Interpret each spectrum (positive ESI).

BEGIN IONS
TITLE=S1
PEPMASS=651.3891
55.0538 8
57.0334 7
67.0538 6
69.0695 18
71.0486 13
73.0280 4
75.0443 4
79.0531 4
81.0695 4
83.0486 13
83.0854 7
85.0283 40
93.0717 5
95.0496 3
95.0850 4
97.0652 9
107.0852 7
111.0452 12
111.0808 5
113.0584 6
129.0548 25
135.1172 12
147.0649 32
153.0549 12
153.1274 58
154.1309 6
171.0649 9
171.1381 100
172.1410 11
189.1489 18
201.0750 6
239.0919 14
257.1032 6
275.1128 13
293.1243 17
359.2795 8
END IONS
Ranked ion formulas (unconfirmed): C39H55O8+ (score 0.75, explains 88%). The first would be C39H54O8 as [M+H]+. Under C39H55O8+: assigned ions: 359.2795 C20H39O5+, 275.1128 C12H19O7+, 239.0919 C12H15O5+, 201.0750 C9H13O5+, 189.1489 C10H21O3+, 171.1381 C10H19O2+, 171.0649 C8H11O4+, 153.1274 C10H17O+, 153.0549 C8H9O3+, 147.0649 C6H11O4+, 135.1172 C10H15+, 129.0548 C6H9O3+, 111.0808 C7H11O+, 107.0852 C8H11+, 97.0652 C6H9O+, 85.0283 C4H5O2+, 83.0854 C6H11+, 83.0486 C5H7O+, 73.0280 C3H5O2+, 71.0486 C4H7O+, 69.0695 C5H9+, 67.0538 C5H7+, 57.0334 C3H5O+, 55.0538 C4H7+. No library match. Retention time: 16.1 min.

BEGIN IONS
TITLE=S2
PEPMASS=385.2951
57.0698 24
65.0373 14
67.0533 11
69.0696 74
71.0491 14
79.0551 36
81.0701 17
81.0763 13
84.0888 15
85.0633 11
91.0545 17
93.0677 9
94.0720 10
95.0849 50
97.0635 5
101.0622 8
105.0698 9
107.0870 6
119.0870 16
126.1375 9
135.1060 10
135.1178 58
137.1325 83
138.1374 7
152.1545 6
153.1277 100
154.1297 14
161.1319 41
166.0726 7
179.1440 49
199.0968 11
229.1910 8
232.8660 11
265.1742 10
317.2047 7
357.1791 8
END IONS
Tentative composition C22H41O5+. Confidence 0.72. Retention time: 16.9 min.
Peak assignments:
- m/z 199.0968 C10H15O4+
- m/z 179.1440 C12H19O+
- m/z 161.1319 C12H17+
- m/z 153.1277 C10H17O+
- m/z 137.1325 C10H17+
- m/z 105.0698 C8H9+
- m/z 95.0849 C7H11+
- m/z 91.0545 C7H7+
- m/z 81.0701 C6H9+
- m/z 79.0551 C6H7+
- m/z 71.0491 C4H7O+
- m/z 69.0696 C5H9+
- m/z 67.0533 C5H7+
- m/z 57.0698 C4H9+

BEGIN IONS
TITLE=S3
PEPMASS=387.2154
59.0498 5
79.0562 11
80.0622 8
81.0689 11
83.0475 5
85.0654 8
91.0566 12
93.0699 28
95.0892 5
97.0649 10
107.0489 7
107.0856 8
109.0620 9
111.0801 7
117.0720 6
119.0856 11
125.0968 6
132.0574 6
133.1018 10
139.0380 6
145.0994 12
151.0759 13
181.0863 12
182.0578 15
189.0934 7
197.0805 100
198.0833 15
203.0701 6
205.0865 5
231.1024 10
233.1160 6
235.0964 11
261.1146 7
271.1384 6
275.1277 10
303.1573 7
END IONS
Composition C23H31O5+; not identified further. This scan alone may not settle the call. Confidence 0.95. Retention time: 16.4 min.
Peak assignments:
- m/z 275.1277 C16H19O4+
- m/z 235.0964 C13H15O4+
- m/z 231.1024 C14H15O3+
- m/z 205.0865 C12H13O3+
- m/z 203.0701 C12H11O3+
- m/z 197.0805 C10H13O4+
- m/z 182.0578 C9H10O4+•
- m/z 181.0863 C10H13O3+
- m/z 151.0759 C9H11O2+
- m/z 139.0380 C7H7O3+
- m/z 133.1018 C10H13+
- m/z 125.0968 C8H13O+
- m/z 119.0856 C9H11+
- m/z 111.0801 C7H11O+
- m/z 107.0856 C8H11+
- m/z 107.0489 C7H7O+
- m/z 97.0649 C6H9O+
- m/z 93.0699 C7H9+
- m/z 85.0654 C5H9O+
- m/z 81.0689 C6H9+
- m/z 59.0498 C3H7O+

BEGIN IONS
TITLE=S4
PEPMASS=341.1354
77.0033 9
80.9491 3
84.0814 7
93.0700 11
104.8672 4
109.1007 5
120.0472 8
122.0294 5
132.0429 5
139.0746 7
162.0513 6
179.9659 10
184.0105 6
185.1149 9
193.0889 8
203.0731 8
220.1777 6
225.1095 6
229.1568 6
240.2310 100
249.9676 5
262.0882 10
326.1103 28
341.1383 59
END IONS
By mass alone: 109.1007 C8H13+, 93.0700 C7H9+. No formula scored well. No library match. Retention time: 13.5 min.

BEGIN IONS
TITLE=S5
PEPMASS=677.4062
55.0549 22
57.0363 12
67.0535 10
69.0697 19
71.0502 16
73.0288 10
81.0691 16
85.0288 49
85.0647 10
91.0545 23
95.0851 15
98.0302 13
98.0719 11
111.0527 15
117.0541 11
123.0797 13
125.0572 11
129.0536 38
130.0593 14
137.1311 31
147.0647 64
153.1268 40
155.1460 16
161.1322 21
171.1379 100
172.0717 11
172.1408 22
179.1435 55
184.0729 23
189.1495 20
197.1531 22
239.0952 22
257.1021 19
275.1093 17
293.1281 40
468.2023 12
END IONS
By mass alone: 172.0717 C6H10N3O3+, 171.1379 C10H19O2+, 161.1322 C12H17+, 117.0541 C5H9O3+, 95.0851 C7H11+, 91.0545 C7H7+, 85.0647 C5H9O+, 85.0288 C4H5O2+, 73.0288 C3H5O2+, 69.0697 C5H9+. No formula scored well. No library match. Retention time: 16.9 min.

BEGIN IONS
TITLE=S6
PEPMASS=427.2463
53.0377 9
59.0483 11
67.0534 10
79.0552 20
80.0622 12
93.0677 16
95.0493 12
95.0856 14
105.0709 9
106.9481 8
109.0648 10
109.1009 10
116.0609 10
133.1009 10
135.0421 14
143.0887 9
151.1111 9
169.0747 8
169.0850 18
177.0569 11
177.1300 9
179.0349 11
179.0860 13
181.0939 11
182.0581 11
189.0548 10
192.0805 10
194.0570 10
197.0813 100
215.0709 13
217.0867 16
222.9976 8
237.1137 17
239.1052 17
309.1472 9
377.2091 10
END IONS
Tentative composition C26H35O5+. This scan alone may not settle the call. Confidence 0.78. Retention time: 16.5 min.
Peak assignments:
- m/z 217.0867 C13H13O3+
- m/z 215.0709 C13H11O3+
- m/z 197.0813 C10H13O4+
- m/z 194.0570 C10H10O4+•
- m/z 189.0548 C11H9O3+
- m/z 182.0581 C9H10O4+•
- m/z 179.0860 C14H11+
- m/z 169.0850 C9H13O3+
- m/z 151.1111 C10H15O+
- m/z 133.1009 C10H13+
- m/z 109.1009 C8H13+
- m/z 109.0648 C7H9O+
- m/z 95.0856 C7H11+
- m/z 95.0493 C6H7O+
- m/z 67.0534 C5H7+
- m/z 59.0483 C3H7O+
- m/z 53.0377 C4H5+
Structure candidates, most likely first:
- CC(=O)OC1CCC2(C)C(CCC3C2CCC2(C)C(c4ccc(=O)oc4)CC4OC432)C1 as [M+H]+, p=0.12
- Bufotalin, CC(=O)OC1CC2(O)C3CCC4CC(O)CCC4(C)C3CCC2(C)C1c1ccc(=O)oc1 as [M+H-H2O]+, p=0.06
- CC(=O)C1C(c2ccc(=O)oc2)C2(C)CCC3C(CCC4CC(O)CCC43C)C23OC13 as [M+H]+, p=0.03
- other, p=0.79

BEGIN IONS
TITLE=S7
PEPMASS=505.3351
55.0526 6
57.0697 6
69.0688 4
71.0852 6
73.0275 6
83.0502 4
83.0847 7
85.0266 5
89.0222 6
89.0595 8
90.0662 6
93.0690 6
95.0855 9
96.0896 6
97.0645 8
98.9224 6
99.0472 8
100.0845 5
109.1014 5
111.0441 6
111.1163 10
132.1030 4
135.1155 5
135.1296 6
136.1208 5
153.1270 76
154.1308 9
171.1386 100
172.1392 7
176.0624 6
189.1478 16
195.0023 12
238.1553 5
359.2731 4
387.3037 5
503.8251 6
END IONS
Likely Rha-C10-C10, CCCCCCCC(CC(=O)O)OC(=O)CC(CCCCCCC)OC1OC(C)C(O)C(O)C1O or a close isomer (C26H48O9, [M+H]+). Likely class: Fatty Acyls. Confidence 0.73. Retention time: 16.2 min.
Peak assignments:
- m/z 189.1478 C10H21O3+
- m/z 171.1386 C10H19O2+
- m/z 153.1270 C10H17O+
- m/z 111.1163 C8H15+
- m/z 111.0441 C6H7O2+
- m/z 109.1014 C8H13+
- m/z 97.0645 C6H9O+
- m/z 95.0855 C7H11+
- m/z 93.0690 C7H9+
- m/z 89.0595 C4H9O2+
- m/z 83.0847 C6H11+
- m/z 73.0275 C3H5O2+
- m/z 71.0852 C5H11+
- m/z 57.0697 C4H9+
Structure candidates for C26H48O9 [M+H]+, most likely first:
- Rha-C10-C10, CCCCCCCC(CC(=O)O)OC(=O)CC(CCCCCCC)OC1OC(C)C(O)C(O)C1O, p=0.73
- other, p=0.27

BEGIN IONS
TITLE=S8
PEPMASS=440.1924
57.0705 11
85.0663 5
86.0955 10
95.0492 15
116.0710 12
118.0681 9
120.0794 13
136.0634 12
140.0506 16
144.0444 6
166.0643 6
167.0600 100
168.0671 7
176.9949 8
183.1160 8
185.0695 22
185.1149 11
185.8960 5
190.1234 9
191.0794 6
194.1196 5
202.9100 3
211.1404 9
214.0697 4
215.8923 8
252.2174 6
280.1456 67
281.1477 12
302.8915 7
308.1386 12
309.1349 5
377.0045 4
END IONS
Tentative composition C22H26N5O5+. This scan alone may not settle the call. Confidence 0.69. Retention time: 12.5 min.
Peak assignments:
- m/z 309.1349 C17H17N4O2+
- m/z 308.1386 C18H18N3O2+
- m/z 280.1456 C19H20O2+•
- m/z 190.1234 C12H16NO+
- m/z 185.0695 C9H7N5+•
- m/z 183.1160 C14H15+
- m/z 167.0600 C11H7N2+
- m/z 166.0643 C12H8N+
- m/z 144.0444 C9H6NO+
- m/z 136.0634 C7H8N2O+•
- m/z 116.0710 C5H10NO2+
- m/z 95.0492 C6H7O+
- m/z 86.0955 C5H12N+
- m/z 57.0705 C4H9+

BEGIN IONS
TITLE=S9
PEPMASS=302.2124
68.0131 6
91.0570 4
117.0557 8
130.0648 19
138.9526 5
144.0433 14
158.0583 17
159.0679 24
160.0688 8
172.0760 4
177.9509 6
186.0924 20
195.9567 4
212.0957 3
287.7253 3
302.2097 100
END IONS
Tentative composition C19H28NO2+. This scan alone may not settle the call. Retention time: 15.8 min.

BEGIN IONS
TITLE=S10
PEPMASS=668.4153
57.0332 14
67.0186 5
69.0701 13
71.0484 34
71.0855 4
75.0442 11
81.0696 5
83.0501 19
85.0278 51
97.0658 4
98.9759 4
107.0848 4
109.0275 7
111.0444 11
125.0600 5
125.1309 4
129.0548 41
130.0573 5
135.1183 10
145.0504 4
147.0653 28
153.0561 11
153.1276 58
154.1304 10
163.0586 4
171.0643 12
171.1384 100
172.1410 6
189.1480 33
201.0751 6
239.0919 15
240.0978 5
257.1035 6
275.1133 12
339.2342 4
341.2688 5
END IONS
By mass alone: 171.1384 C10H19O2+, 153.1276 C10H17O+, 147.0653 C6H11O4+, 129.0548 C6H9O3+, 111.0444 C6H7O2+, 81.0696 C6H9+, 75.0442 C3H7O2+, 69.0701 C5H9+, 57.0332 C3H5O+. No formula scored well. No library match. Retention time: 16.2 min.

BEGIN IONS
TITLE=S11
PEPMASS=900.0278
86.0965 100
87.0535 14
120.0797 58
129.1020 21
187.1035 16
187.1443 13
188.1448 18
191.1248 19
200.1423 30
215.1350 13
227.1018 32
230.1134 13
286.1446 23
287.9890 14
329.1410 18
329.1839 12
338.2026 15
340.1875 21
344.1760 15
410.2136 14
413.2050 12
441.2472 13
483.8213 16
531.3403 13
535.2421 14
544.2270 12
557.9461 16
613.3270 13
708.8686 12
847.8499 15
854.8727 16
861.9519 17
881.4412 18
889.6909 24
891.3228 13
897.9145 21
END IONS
By mass alone: 129.1020 C6H13N2O+, 86.0965 C5H12N+. No formula scored well. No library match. Retention time: 12.2 min.

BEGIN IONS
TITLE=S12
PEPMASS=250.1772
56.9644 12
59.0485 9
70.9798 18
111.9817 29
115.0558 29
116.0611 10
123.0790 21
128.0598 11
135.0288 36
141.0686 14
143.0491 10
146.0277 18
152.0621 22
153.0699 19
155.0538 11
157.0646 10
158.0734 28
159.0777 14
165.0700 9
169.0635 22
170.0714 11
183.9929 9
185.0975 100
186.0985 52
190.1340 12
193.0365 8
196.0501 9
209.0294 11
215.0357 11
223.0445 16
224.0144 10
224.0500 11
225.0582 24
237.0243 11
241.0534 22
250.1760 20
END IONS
Composition C13H25NNaO2+; not identified further. Another ion of the same compound would help confirm this. Much of the strong signal is not assigned to this ion. Retention time: 12.6 min.

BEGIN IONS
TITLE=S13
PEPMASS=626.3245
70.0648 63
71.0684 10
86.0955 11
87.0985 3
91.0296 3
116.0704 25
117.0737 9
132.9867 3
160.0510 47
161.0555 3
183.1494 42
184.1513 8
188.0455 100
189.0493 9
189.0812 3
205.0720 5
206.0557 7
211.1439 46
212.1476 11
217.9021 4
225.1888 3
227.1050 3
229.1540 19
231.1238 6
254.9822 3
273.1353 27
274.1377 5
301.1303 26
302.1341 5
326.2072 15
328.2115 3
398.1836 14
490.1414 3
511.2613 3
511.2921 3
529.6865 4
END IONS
By mass alone: 116.0704 C5H10NO2+, 70.0648 C4H8N+. No formula scored well. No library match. Retention time: 12.4 min.

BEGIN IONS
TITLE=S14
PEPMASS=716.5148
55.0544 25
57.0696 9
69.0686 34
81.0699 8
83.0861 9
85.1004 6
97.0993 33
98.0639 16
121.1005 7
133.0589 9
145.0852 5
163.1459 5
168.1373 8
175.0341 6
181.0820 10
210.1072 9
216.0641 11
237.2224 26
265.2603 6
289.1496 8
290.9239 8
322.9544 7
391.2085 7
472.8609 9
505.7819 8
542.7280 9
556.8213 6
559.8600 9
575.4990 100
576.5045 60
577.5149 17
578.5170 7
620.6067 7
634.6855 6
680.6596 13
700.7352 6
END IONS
By mass alone: 81.0699 C6H9+, 57.0696 C4H9+, 55.0544 C4H7+. No formula scored well. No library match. Retention time: 15.7 min.

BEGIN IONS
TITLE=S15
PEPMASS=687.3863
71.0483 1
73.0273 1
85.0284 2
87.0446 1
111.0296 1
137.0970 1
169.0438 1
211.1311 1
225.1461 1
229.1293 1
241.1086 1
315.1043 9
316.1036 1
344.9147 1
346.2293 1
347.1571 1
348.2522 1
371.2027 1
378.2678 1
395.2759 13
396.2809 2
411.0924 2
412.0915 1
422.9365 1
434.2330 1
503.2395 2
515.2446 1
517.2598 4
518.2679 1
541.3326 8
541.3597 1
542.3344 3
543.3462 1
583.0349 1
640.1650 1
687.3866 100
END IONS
By mass alone: 87.0446 C4H7O2+, 85.0284 C4H5O2+. No formula scored well. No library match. Retention time: 16.7 min.

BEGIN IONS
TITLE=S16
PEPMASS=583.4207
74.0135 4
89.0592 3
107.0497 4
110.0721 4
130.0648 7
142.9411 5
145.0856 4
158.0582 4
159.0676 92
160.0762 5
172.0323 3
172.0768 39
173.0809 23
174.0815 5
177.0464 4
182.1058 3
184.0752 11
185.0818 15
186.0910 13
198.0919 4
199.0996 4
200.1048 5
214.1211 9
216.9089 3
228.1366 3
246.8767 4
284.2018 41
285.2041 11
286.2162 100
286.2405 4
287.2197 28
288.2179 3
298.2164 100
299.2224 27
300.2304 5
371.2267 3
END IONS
By mass alone: 173.0809 C8H13O4+, 130.0648 C9H8N+. No formula scored well. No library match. Retention time: 15.7 min.

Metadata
Source: Pseudomonas aeruginosa
Instrument: timsTOF Pro
Medium: LB medium
Material: bacterial cell pellet
Strain: isolate CH4681
Extract: methanol
Method: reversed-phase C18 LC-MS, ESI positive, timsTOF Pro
Time: grown to OD600 about 2
Data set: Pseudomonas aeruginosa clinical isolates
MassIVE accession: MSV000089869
